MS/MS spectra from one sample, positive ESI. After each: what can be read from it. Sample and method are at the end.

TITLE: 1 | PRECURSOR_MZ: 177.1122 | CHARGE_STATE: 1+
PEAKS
m/z: 89.060 | relInt: 100 | id: C4H9O2+ (loss of C4H8O2)
m/z: 91.055 | relInt: 13 | id: C7H7+ (loss of CH10O4)
m/z: 113.060 | relInt: 12 | id: C6H9O2+ (loss of C2H8O2)
m/z: 116.107 | relInt: 13
m/z: 119.049 | relInt: 41
m/z: 128.951 | relInt: 21
m/z: 132.081 | relInt: 10
m/z: 135.945 | relInt: 11
m/z: 146.961 | relInt: 19
m/z: 177.112 | relInt: 23 | id: C8H17O4+ (precursor)
END
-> Composition C8H17O4+; not identified further. This scan alone may not settle the call. Retention time: 36 s.

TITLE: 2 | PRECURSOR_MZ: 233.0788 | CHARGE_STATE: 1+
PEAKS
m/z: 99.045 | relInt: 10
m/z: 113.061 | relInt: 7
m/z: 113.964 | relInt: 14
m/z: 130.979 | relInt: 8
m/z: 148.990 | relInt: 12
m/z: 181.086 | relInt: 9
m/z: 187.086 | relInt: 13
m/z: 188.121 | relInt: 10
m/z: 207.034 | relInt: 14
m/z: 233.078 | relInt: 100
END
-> No formula scored well. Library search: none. Retention time: 37 s.

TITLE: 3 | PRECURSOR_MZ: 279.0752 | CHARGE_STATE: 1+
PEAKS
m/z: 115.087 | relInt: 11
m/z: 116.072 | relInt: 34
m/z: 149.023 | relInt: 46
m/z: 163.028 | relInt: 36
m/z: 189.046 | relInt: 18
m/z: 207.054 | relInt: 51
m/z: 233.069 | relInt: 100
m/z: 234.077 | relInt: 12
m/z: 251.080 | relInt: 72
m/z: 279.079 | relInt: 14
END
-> Precursor loses CO to 251.080, CH2O2 to 233.069. Small ions: 115.087 C5H11N2O+. No formula scored well. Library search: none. Retention time: 37 s.

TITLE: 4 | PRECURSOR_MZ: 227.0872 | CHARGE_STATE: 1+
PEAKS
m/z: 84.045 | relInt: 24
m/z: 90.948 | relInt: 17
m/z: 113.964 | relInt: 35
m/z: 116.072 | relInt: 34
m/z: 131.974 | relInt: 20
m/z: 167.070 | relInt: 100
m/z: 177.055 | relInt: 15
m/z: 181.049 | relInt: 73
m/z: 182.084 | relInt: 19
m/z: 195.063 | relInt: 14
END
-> Small ions: 84.045 C4H6NO+. No formula scored well. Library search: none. Retention time: 37 s.

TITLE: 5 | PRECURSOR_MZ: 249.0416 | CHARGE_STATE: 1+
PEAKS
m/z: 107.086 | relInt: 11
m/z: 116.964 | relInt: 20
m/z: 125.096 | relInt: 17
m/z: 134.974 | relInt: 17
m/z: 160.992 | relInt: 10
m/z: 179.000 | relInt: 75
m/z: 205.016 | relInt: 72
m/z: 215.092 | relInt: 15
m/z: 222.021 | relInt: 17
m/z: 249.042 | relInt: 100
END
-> Small ions: 107.086 C8H11+. No formula scored well. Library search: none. Retention time: 38 s.

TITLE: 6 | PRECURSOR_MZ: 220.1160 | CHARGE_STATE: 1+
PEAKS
m/z: 86.097 | relInt: 42 | id: C5H12N+
m/z: 90.055 | relInt: 87 | id: C3H8NO2+
m/z: 95.061 | relInt: 65
m/z: 132.102 | relInt: 63 | id: C6H14NO2+ (loss of C3H4O3)
m/z: 141.055 | relInt: 63 | id: C7H9O3+ (loss of C2H9NO2)
m/z: 175.087 | relInt: 57
m/z: 176.118 | relInt: 100
m/z: 185.081 | relInt: 55 | id: C9H13O4+ (loss of H2O + NH3)
m/z: 202.107 | relInt: 36 | id: C9H16NO4+ (loss of H2O)
m/z: 220.118 | relInt: 80 | id: C9H18NO5+ (precursor)
END
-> Ion formula probably C9H18NO5+. Retention time: 38 s.

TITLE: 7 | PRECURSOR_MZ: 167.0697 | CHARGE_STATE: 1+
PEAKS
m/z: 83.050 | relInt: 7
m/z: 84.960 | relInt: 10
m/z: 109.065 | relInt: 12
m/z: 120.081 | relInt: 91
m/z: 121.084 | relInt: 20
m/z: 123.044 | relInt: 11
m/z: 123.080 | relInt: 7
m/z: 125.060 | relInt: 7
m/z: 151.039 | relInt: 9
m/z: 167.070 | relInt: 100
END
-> Small ions: 125.060 C7H9O2+, 123.044 C7H7O2+, 109.065 C7H9O+, 83.050 C5H7O+. No formula scored well. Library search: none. Retention time: 39 s.

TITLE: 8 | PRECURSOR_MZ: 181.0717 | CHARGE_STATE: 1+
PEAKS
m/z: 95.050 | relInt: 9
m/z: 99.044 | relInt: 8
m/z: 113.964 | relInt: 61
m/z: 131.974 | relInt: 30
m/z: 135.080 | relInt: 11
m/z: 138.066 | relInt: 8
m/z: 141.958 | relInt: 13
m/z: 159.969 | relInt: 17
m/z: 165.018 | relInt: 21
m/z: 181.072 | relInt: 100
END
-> Ion formula probably C7H9N4O2+. Some main peaks are unassigned, so the spectrum may be mixed. Retention time: 40 s.

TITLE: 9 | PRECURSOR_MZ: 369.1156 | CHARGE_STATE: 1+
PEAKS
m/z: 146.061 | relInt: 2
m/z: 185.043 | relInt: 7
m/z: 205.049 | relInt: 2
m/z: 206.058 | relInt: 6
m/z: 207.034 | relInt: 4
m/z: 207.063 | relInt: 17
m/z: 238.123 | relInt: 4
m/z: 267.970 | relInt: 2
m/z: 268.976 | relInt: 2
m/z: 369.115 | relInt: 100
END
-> C15H22NaO9+; most likely C15H22O9 as [M+Na]+. No structure assigned. Retention time: 40 s.

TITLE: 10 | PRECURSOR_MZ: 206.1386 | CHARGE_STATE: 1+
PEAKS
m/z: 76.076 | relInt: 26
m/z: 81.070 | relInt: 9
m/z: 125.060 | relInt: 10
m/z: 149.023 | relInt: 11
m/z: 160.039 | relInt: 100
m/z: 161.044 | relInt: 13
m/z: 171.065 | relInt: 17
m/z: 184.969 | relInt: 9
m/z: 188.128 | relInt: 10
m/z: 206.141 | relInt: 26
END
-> Ion formula probably C9H20NO4+. Some main peaks are unassigned, so the spectrum may be mixed. Retention time: 41 s.

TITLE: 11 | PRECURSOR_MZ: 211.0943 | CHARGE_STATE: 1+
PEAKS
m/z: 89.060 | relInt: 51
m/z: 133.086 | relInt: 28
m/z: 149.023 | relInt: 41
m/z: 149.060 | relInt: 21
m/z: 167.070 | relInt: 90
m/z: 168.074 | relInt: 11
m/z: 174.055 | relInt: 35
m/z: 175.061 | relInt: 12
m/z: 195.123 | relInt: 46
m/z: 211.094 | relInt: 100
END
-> Ion formula probably C9H16NaO4+. The call may need more than this one scan. Retention time: 41 s.

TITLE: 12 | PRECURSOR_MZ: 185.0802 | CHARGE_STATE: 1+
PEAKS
m/z: 81.070 | relInt: 27 | id: C6H9+
m/z: 85.029 | relInt: 21 | id: C4H5O2+
m/z: 97.065 | relInt: 22 | id: C6H9O+ (loss of C3H4O3)
m/z: 102.092 | relInt: 100
m/z: 109.065 | relInt: 25 | id: C7H9O+ (loss of C2H4O3)
m/z: 121.065 | relInt: 38 | id: C8H9O+ (loss of CH2O2 + H2O)
m/z: 125.060 | relInt: 34 | id: C7H9O2+ (loss of C2H4O2)
m/z: 126.091 | relInt: 44
m/z: 139.075 | relInt: 23 | id: C8H11O2+ (loss of CH2O2)
m/z: 185.079 | relInt: 23 | id: C9H13O4+ (precursor)
END
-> C9H13O4+; most likely C9H12O4 as [M+H]+. No structure assigned. Retention time: 42 s.
Chance of each structure for C9H12O4 [M+H]+: Vanylglycol, COc1cc(C(O)CO)ccc1O: 15% | not listed: 85%

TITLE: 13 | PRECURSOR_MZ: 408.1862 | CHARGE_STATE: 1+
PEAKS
m/z: 167.070 | relInt: 100 | id: C9H11O3+
m/z: 168.074 | relInt: 12
m/z: 181.089 | relInt: 4
m/z: 193.089 | relInt: 5
m/z: 211.096 | relInt: 18 | id: C11H15O4+
m/z: 229.107 | relInt: 10 | id: C11H17O5+
m/z: 239.149 | relInt: 12 | id: C10H23O6+
m/z: 284.206 | relInt: 7
END
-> [M+NH4]+ of C17H26O10; a weak lead is COc1cc(CC(O)CO)cc(OC)c1OC1OC(CO)C(O)C(O)C1O or something close to it. Retention time: 42 s.
Chance of each structure for C17H26O10 [M+NH4]+: COc1cc(CC(O)CO)cc(OC)c1OC1OC(CO)C(O)C(O)C1O: 53% | Todatriol glucoside, COc1cc(CC(O)COC2OC(CO)C(O)C(O)C2O)cc(O)c1OC: 10% | COc1cc(CC(O)COC2OC(CO)C(O)C(O)C2O)cc(OC)c1O: 6% | not listed: 31%

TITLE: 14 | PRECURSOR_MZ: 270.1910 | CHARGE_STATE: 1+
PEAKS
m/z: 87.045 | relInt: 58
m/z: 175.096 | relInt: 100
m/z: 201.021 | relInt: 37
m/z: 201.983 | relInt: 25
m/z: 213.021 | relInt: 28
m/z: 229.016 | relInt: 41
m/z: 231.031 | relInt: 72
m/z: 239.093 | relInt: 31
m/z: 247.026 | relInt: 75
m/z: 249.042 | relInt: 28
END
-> Ion formula probably C11H28NO6+. This scan alone may not settle the call. Some main peaks are unassigned, so the spectrum may be mixed. Retention time: 42 s.

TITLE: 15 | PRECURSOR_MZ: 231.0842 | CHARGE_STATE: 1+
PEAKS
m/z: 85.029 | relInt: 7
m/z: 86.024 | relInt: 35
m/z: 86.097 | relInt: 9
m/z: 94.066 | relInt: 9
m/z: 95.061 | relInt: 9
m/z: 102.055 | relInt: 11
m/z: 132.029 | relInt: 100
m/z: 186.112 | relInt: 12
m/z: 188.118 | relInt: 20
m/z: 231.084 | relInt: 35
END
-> Ion formula probably C8H16NaO6+. This scan alone may not settle the call. Some main peaks are unassigned, so the spectrum may be mixed. Retention time: 43 s.

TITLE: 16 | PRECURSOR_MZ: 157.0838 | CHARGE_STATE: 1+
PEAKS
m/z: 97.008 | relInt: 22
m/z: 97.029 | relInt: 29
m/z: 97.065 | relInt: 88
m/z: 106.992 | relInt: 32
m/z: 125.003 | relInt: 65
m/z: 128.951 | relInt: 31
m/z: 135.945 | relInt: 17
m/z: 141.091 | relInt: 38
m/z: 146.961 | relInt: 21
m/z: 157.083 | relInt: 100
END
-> Ion formula probably C6H14NaO3+. The call may need more than this one scan. Some main peaks are unassigned, so the spectrum may be mixed. Retention time: 43 s.

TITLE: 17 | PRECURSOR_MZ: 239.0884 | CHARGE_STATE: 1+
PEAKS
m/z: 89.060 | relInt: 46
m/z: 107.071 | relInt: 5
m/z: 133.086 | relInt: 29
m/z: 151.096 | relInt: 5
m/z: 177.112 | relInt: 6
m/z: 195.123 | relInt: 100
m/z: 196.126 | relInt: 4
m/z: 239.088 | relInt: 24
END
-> Ion formula probably C10H16NaO5+. This ion alone may not settle the call. Some main peaks are unassigned, so the spectrum may be mixed. Retention time: 44 s.

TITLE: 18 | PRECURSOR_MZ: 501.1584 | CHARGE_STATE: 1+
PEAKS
m/z: 129.103 | relInt: 1
m/z: 137.060 | relInt: 10 | id: C8H9O2+
m/z: 140.069 | relInt: 1
m/z: 185.043 | relInt: 1
m/z: 206.058 | relInt: 3 | id: C11H10O4+•
m/z: 207.065 | relInt: 3 | id: C11H11O4+
m/z: 317.084 | relInt: 19 | id: C11H18NaO9+
m/z: 318.091 | relInt: 1
m/z: 369.121 | relInt: 3
m/z: 501.158 | relInt: 100 | id: C20H30NaO13+ (precursor)
END
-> [M+Na]+ of C20H30O13; a weak lead is COc1cc(OC)c(OC2OC(COC3OCC(O)(CO)C3O)C(O)C(O)C2O)c(OC)c1 or something close to it. Retention time: 45 s.

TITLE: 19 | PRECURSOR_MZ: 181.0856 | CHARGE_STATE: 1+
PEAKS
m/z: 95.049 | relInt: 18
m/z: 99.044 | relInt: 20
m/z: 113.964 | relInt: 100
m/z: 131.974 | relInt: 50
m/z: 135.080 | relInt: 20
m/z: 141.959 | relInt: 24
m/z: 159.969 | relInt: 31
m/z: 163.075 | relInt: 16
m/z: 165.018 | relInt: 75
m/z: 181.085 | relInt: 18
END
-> Ion formula probably C10H13O3+. Some main peaks are unassigned, so the spectrum may be mixed. Retention time: 46 s.

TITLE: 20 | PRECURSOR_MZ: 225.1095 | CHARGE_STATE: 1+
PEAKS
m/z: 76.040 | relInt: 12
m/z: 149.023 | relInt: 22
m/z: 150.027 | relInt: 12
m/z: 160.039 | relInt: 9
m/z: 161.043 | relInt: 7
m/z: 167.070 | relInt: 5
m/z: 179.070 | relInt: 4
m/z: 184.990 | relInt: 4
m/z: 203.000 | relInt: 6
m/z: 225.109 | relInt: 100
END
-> Ion formula probably C10H18NaO4+. This scan alone may not settle the call. Retention time: 47 s.

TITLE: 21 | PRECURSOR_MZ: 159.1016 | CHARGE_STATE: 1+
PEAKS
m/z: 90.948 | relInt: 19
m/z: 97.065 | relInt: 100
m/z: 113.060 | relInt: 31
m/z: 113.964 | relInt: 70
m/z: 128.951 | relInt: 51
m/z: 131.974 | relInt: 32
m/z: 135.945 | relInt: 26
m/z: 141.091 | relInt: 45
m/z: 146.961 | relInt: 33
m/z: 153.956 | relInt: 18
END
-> C8H15O3+; most likely C8H14O3 as [M+H]+. No structure assigned. Some main peaks are unassigned, so the spectrum may be mixed. Retention time: 50 s.

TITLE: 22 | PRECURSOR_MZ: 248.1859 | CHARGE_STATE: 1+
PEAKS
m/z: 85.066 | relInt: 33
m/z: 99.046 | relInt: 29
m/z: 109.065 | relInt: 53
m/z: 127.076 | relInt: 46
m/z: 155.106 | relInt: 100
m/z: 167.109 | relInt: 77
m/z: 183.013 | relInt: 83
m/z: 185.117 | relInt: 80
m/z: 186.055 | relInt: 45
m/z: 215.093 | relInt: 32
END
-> Ion formula probably C12H26NO4+. This scan alone may not settle the call. Some main peaks are unassigned, so the spectrum may be mixed. Retention time: 50 s.

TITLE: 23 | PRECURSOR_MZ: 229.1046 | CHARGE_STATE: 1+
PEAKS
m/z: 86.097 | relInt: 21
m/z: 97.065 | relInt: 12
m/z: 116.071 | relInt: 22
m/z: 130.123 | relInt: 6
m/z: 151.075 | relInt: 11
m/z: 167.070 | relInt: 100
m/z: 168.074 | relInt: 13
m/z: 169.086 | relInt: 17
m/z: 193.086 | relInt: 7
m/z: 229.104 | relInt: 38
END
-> Small ions: 86.097 C5H12N+. No formula scored well. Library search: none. Retention time: 50 s.

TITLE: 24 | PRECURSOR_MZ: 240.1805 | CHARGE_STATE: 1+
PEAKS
m/z: 89.060 | relInt: 86 | id: C4H9O2+
m/z: 90.064 | relInt: 10
m/z: 133.086 | relInt: 48
m/z: 156.995 | relInt: 8
m/z: 175.005 | relInt: 8
m/z: 177.112 | relInt: 8 | id: C8H17O4+ (loss of C2H9NO)
m/z: 195.123 | relInt: 100 | id: C8H19O5+ (loss of C2H7N)
m/z: 196.126 | relInt: 12
m/z: 198.021 | relInt: 8
m/z: 218.995 | relInt: 9
END
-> [M+NH4]+ of C10H22O5, probably 3,6,9,12-Tetraoxatetradecan-1-ol, CCOCCOCCOCCOCCO. Retention time: 50 s.
Chance of each structure for C10H22O5 [M+NH4]+: 3,6,9,12-Tetraoxatetradecan-1-ol, CCOCCOCCOCCOCCO: 71% | not listed: 29%

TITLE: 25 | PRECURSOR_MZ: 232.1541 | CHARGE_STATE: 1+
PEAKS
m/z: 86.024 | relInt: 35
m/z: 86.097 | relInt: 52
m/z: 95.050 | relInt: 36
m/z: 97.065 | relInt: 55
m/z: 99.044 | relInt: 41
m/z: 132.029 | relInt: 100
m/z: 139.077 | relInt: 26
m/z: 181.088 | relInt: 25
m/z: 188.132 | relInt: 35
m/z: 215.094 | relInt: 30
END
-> Composition C11H22NO4+; not identified further. Retention time: 54 s.

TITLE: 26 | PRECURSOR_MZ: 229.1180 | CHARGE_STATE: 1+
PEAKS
m/z: 84.045 | relInt: 64 | id: C4H6NO+
m/z: 86.097 | relInt: 18 | id: C5H12N+
m/z: 97.065 | relInt: 18 | id: C6H9O+
m/z: 116.072 | relInt: 17
m/z: 118.086 | relInt: 61 | id: C5H12NO2+
m/z: 151.077 | relInt: 11
m/z: 167.070 | relInt: 91 | id: C9H11O3+ (loss of CH6N2O)
m/z: 169.086 | relInt: 16 | id: C9H13O3+ (loss of CH4N2O)
m/z: 183.113 | relInt: 100 | id: C9H15N2O2+ (loss of CH2O2)
m/z: 184.117 | relInt: 11
END
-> [M+H]+ of C10H16N2O4; a weak lead is Pyroglutamylvaline, CC(C)C(NC(=O)C1CCC(=O)N1)C(=O)O or something close to it. Retention time: 55 s.

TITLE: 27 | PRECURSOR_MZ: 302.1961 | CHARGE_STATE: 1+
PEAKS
m/z: 81.070 | relInt: 7 | id: C6H9+
m/z: 102.092 | relInt: 100 | id: C5H12NO+
m/z: 103.095 | relInt: 5
m/z: 123.044 | relInt: 8 | id: C7H7O2+
m/z: 123.117 | relInt: 26 | id: C9H15+
m/z: 137.060 | relInt: 8 | id: C8H9O2+
m/z: 139.038 | relInt: 5 | id: C7H7O3+
m/z: 151.039 | relInt: 23 | id: C8H7O3+
m/z: 165.054 | relInt: 5 | id: C9H9O3+
m/z: 302.196 | relInt: 69 | id: C15H28NO5+ (precursor)
END
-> [M+H]+ of C15H27NO5, probably CC1(C)CC(OC(=O)CCC(=O)O)CC(C)(C)N1CCO. Retention time: 55 s.
Chance of each structure for C15H27NO5 [M+H]+: CC1(C)CC(OC(=O)CCC(=O)O)CC(C)(C)N1CCO: 71% | not listed: 29%

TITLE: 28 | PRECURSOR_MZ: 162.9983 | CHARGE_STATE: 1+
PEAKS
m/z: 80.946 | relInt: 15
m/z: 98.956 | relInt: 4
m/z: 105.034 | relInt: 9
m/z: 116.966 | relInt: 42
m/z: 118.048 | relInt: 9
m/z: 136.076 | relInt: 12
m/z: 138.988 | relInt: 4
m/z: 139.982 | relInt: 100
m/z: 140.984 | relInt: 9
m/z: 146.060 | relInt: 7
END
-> Likely inorganic or metal-containing ion. Retention time: 56 s.

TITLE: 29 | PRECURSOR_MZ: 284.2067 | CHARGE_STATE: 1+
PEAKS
m/z: 89.060 | relInt: 56 | id: C4H9O2+
m/z: 133.086 | relInt: 50 | id: C6H13O3+
m/z: 134.089 | relInt: 4
m/z: 151.096 | relInt: 5 | id: C6H15O4+
m/z: 177.112 | relInt: 9
m/z: 195.122 | relInt: 4
m/z: 239.149 | relInt: 100 | id: C10H23O6+ (loss of C2H7N)
m/z: 240.152 | relInt: 14
END
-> Tentatively 3,6,9,12,15-Pentaoxaheptadecan-1-ol, CCOCCOCCOCCOCCOCCO (C12H26O6, [M+NH4]+). Likely class: Organooxygen compounds. Retention time: 56 s.
Chance of each structure for C12H26O6 [M+NH4]+: 3,6,9,12,15-Pentaoxaheptadecan-1-ol, CCOCCOCCOCCOCCOCCO: 55% | not listed: 45%

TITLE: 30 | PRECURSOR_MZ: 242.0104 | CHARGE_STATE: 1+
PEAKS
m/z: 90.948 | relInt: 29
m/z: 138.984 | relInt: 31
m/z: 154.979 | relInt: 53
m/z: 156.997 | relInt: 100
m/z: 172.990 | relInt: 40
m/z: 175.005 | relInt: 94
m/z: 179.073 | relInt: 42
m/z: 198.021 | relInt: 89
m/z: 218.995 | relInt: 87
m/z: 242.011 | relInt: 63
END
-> Reads as iron adduct ion (FeC8H12NO4+). Retention time: 57 s.

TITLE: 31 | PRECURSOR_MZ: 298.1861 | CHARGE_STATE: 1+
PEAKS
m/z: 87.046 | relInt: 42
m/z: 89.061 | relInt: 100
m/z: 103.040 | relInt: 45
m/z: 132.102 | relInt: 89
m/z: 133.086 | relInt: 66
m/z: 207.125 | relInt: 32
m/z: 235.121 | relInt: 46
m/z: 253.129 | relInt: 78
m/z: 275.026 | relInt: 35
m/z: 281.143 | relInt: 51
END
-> Composition C12H28NO7+; not identified further. This scan alone may not settle the call. Retention time: 57 s.

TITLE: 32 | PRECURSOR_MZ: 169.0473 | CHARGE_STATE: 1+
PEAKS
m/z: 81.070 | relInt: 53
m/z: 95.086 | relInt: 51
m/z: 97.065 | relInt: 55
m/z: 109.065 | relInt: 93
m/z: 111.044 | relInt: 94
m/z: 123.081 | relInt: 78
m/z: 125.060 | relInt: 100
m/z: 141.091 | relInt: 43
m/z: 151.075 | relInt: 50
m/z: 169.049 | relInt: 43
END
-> Ion formula probably C6H10NaO4+. This scan alone may not settle the call. Some main peaks are unassigned, so the spectrum may be mixed. Retention time: 58 s.

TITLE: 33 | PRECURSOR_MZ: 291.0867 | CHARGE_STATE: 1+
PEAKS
m/z: 123.044 | relInt: 56 | id: C7H7O2+
m/z: 139.039 | relInt: 100 | id: C7H7O3+
m/z: 140.044 | relInt: 8
m/z: 147.044 | relInt: 19 | id: C9H7O2+
m/z: 165.057 | relInt: 14
m/z: 171.101 | relInt: 16
m/z: 173.117 | relInt: 21
m/z: 207.068 | relInt: 7
m/z: 274.148 | relInt: 7
m/z: 291.086 | relInt: 8 | id: C15H15O6+ (precursor)
END
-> [M+H]+ of C15H14O6, probably epicatechin, Oc1cc(O)c2c(c1)OC(c1ccc(O)c(O)c1)C(O)C2. This scan alone may not settle the call. Retention time: 58 s.
Chance of each structure for C15H14O6 [M+H]+: epicatechin, Oc1cc(O)c2c(c1)OC(c1ccc(O)c(O)c1)C(O)C2: 72% | not listed: 28%

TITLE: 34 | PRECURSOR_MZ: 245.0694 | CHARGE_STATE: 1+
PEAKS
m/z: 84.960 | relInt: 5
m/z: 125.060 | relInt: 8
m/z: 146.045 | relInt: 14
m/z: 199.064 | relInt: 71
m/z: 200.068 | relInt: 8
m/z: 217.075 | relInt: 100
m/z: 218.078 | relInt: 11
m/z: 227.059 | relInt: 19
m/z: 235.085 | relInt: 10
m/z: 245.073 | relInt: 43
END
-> Likely metal adduct ion. Retention time: 59 s.

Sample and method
Source given for the study: environmental samples
Instrument: Q Exactive
Preparation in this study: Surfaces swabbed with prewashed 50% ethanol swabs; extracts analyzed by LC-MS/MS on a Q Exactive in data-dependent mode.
Extract: 50% ethanol swab
Material: surface swab
Setting: roommates apartment
Dataset: MS Human Habitat Group 4
